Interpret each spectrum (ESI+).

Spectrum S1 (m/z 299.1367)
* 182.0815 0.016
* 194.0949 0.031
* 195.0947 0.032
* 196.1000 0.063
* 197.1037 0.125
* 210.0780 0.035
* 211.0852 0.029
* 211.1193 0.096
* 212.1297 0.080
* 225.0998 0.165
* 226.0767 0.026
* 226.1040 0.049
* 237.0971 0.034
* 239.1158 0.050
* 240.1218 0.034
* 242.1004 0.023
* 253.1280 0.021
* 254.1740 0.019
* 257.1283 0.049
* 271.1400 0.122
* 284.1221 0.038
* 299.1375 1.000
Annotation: Best ion formula, uncertain: C17H19N2O3+. Confidence 0.57. Eluted at 482 s.
Peaks: 182.0815 = C9H12NO3+ | 194.0949 = C14H12N+ | 211.0852 = C13H11N2O+ loss of C4H8O2 | 225.0998 = C14H13N2O+ loss of C3H6O2 | 239.1158 = C15H15N2O+ loss of C2H4O2 | 257.1283 = C15H17N2O2+ loss of C2H2O | 271.1400 = C16H19N2O2+ loss of CO | 299.1375 = C17H19N2O3+ precursor

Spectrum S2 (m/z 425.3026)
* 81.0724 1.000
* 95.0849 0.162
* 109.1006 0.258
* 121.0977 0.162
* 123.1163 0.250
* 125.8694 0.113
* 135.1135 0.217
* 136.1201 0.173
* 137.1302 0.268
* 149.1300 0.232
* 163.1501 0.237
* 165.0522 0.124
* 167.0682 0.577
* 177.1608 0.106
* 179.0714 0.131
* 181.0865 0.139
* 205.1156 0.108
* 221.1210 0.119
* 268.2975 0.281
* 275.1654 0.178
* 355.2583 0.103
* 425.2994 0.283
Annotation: Ion C28H41O3+, likely [M+H]+ of C28H40O3; structure open. Some main peaks are unassigned, so the spectrum may be mixed. Eluted at 488 s.

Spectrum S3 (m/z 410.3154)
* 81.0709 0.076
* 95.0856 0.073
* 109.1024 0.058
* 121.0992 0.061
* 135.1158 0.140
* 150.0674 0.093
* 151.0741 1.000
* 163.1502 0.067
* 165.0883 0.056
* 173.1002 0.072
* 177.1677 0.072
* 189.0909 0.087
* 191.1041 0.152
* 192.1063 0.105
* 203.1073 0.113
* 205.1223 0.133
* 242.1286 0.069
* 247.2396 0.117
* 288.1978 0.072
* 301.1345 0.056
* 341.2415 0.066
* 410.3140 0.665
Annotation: Small ions: 109.1024 C8H13+, 81.0709 C6H9+. Formula: undetermined. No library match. Eluted at 500 s.

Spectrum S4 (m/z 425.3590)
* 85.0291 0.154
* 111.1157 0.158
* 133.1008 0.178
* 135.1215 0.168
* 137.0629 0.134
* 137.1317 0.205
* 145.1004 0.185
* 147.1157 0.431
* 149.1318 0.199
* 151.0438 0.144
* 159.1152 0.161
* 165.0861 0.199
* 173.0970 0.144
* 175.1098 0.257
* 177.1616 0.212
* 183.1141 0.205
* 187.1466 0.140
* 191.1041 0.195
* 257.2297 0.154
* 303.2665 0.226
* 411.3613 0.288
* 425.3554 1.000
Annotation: Small ions: 111.1157 C8H15+, 85.0291 C4H5O2+. Formula: undetermined. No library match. Eluted at 507 s.

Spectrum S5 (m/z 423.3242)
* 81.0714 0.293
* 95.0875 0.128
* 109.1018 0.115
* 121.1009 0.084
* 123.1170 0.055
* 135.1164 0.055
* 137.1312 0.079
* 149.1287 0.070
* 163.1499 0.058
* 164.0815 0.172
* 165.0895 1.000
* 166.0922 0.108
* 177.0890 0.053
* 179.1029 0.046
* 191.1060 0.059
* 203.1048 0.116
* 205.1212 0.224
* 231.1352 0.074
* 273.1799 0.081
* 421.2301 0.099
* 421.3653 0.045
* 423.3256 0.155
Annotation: Best ion formula, uncertain: C29H43O2+. Confidence 0.69. Eluted at 513 s.
Peaks: 81.0714 = C6H9+ | 109.1018 = C8H13+ | 121.1009 = C9H13+ | 123.1170 = C9H15+ | 135.1164 = C10H15+ | 137.1312 = C10H17+ | 165.0895 = C10H13O2+ | 177.0890 = C11H13O2+ | 191.1060 = C12H15O2+ | 203.1048 = C13H15O2+ | 205.1212 = C13H17O2+ | 231.1352 = C15H19O2+ | 423.3256 = C29H43O2+ precursor
Ranked candidates: 0.07 Vatiquinone, CC(C)=CCCC(C)=CCCC(C)=CCCC(C)(O)CCC1=C(C)C(=O)C(C)=C(C)C1=O as [M+H-H2O]+ | 0.06 CC(C=CC1C(C)CCCC1(C)C)=CC=CC1(C)CCc2c(C)c(O)c(C)c(C)c2O1 as [M+H]+ | 0.04 CC(C)=CCCC(C)=CCCC(C)=CC=CC1(C)CCc2c(C)c(O)c(C)c(C)c2O1 as [M+H]+ (in silico) | 0.83 none of these

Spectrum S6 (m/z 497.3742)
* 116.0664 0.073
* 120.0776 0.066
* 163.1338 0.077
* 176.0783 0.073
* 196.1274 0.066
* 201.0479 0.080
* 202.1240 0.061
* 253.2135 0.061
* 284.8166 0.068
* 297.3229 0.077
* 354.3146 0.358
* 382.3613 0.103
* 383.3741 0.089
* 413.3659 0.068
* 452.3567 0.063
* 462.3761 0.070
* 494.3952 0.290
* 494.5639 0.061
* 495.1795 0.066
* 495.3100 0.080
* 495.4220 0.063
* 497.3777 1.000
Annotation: Mass differences fit CH3NO to 452.3567. Formula: undetermined. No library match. Eluted at 515 s.

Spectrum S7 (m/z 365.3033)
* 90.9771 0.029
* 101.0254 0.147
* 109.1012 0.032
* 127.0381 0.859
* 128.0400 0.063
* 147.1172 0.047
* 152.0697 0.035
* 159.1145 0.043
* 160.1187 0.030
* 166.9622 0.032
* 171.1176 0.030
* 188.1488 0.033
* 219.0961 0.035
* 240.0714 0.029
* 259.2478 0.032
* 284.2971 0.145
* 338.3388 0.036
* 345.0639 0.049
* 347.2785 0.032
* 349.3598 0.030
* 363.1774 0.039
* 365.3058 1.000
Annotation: Best ion formula, uncertain: C23H41O3+. A better scan would help confirm this. Confidence 0.72. Eluted at 518 s.
Peaks: 127.0381 = C6H7O3+ | 147.1172 = C11H15+ | 159.1145 = C12H15+ | 365.3058 = C23H41O3+ precursor
Ranked candidates for C23H40O3 [M+H]+: 0.16 4-hydroxy-6-(11-methylheptadecyl)-pyran-2-one, CCCCCCC(C)CCCCCCCCCCc1cc(O)cc(=O)o1 | 0.04 4-hydroxy-5-methyl-6-heptadecylpyran-2-one, CCCCCCCCCCCCCCCCCc1oc(=O)cc(O)c1C | 0.80 none of these

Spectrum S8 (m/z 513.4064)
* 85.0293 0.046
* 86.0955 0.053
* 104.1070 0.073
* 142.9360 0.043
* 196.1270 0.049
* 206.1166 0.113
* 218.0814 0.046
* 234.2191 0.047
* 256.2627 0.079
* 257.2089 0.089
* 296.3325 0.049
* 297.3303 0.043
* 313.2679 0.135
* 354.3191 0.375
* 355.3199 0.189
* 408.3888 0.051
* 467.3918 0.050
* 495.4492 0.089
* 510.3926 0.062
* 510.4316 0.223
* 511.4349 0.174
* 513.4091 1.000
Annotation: Small ions: 104.1070 C5H14NO+, 86.0955 C5H12N+, 85.0293 C4H5O2+. Possible markers: 104.1070 (choline). Formula: undetermined. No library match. Eluted at 540 s.

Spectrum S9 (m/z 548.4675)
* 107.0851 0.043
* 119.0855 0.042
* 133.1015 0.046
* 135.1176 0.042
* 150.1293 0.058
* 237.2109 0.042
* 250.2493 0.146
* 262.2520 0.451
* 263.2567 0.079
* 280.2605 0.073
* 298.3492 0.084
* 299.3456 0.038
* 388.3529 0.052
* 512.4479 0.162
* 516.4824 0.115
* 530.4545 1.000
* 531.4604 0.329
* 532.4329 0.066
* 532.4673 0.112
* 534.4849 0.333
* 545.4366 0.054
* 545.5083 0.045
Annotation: Best ion formula, uncertain: C34H62NO4+. Confidence 0.71. Eluted at 546 s.
Peaks: 107.0851 = C8H11+ | 119.0855 = C9H11+ | 133.1015 = C10H13+ | 135.1176 = C10H15+ | 250.2493 = C17H32N+ | 262.2520 = C18H32N+ | 280.2605 = C18H34NO+ | 298.3492 = C20H44N+ | 512.4479 = C34H58NO2+ loss of 2 H2O | 530.4545 = C34H60NO3+ loss of H2O | 532.4329 = C33H58NO4+ loss of CH4

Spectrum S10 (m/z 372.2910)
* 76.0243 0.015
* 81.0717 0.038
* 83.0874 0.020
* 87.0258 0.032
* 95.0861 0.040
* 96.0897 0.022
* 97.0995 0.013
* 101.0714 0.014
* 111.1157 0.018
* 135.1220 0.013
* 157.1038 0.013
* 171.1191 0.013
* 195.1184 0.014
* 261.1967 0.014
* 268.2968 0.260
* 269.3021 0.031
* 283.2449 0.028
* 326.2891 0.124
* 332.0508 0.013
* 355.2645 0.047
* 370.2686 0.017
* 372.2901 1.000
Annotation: Ion C21H42NO2S+, likely [M+H]+ of C21H41NO2S; structure open. Likely class: Carboxylic acids and derivatives. Confidence 0.88. Eluted at 547 s.
Peaks: 87.0258 = C4H7S+ | 95.0861 = C7H11+ | 97.0995 = C7H13+ | 111.1157 = C8H15+ | 157.1038 = C9H17S+ | 171.1191 = C10H19S+ | 268.2968 = C18H38N+ | 283.2449 = C18H35S+ loss of C3H7NO2 | 326.2891 = C20H40NS+ loss of CH2O2 | 355.2645 = C21H39O2S+ loss of NH3 | 372.2901 = C21H42NO2S+ precursor
Ranked candidates for C21H41NO2S [M+H]+: 0.22 CCCCCCCCCCCCCCCCCC1NC(C(=O)O)CS1 (in silico) | 0.78 none of these

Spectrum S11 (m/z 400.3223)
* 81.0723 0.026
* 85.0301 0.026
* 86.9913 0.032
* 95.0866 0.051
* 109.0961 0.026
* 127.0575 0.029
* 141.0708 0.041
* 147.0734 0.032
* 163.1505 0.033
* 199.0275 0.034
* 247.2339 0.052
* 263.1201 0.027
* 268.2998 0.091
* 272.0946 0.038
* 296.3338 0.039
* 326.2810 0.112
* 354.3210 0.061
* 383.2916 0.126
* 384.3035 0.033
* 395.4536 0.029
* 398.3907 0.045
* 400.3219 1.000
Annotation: Mass differences fit CH2O2 to 354.3210. Small ions: 95.0866 C7H11+. Tentative formulas, best first: C26H42NO2+ (42% of fragment height). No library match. Eluted at 549 s.

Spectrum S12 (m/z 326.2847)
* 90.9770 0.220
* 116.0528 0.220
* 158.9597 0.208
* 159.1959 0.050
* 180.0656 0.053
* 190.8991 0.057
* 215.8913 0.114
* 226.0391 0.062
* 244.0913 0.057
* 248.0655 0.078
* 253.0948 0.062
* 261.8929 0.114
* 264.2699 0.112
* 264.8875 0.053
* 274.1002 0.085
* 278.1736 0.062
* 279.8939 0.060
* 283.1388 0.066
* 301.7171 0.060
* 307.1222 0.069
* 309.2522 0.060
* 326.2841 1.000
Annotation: Best ion formula, uncertain: C20H40NS+. Possibly formed in the source. Eluted at 552 s.

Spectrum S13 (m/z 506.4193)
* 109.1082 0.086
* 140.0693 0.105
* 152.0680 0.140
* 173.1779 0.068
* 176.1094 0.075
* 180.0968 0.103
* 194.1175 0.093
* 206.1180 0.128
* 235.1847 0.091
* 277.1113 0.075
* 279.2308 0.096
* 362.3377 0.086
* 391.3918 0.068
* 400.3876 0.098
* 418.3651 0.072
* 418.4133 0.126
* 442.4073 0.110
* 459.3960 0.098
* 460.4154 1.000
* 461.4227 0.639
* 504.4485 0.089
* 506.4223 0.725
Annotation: Mass differences fit CH2O2 to 460.4154, CH2O2 + H2O to 442.4073. Formula: undetermined. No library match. Eluted at 561 s.

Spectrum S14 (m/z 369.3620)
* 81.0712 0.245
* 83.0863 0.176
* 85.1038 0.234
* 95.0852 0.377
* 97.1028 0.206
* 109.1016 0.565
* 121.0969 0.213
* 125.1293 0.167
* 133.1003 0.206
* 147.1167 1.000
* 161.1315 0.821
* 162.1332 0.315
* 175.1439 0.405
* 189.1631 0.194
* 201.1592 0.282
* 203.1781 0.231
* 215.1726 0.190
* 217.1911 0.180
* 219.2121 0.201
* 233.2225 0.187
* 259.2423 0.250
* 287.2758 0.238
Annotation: Small ions: 109.1016 C8H13+, 83.0863 C6H11+, 81.0712 C6H9+. Formula: undetermined. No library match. Eluted at 569 s.

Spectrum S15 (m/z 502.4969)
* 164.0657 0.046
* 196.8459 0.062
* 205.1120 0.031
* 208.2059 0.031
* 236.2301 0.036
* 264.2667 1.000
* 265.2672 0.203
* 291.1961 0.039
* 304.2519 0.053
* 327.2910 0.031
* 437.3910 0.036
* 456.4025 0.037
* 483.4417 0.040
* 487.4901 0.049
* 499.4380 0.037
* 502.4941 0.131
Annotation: Best ion formula, uncertain: C34H64NO+. This ion alone may not settle the call. Confidence 0.82. Eluted at 585 s.
Peaks: 264.2667 = C18H34N+ | 502.4941 = C34H64NO+ precursor

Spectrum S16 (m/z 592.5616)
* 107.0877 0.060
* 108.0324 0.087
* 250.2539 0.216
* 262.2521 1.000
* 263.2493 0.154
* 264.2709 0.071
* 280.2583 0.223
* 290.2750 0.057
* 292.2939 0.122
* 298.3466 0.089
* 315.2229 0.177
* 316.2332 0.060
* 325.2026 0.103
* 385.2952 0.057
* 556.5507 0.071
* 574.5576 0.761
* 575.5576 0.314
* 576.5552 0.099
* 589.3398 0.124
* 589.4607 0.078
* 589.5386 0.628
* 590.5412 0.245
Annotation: Tentatively the lipid Cer 38:2;O2 (C38H73NO3, [M+H]+). Confidence 0.58. Eluted at 630 s.
Peaks: 250.2539 = C17H32N+ | 262.2521 = C18H32N+ | 264.2709 = C18H34N+ | 298.3466 = C20H44N+ | 574.5576 = C38H72NO2+ loss of H2O

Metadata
Species: Homo sapiens
Acquired on: impact
Material: feces
Time: day 12
Extract: ethanol-water (9:1)
Clinical group: healthy
Method: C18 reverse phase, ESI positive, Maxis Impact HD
Title: Malawi Legume Study
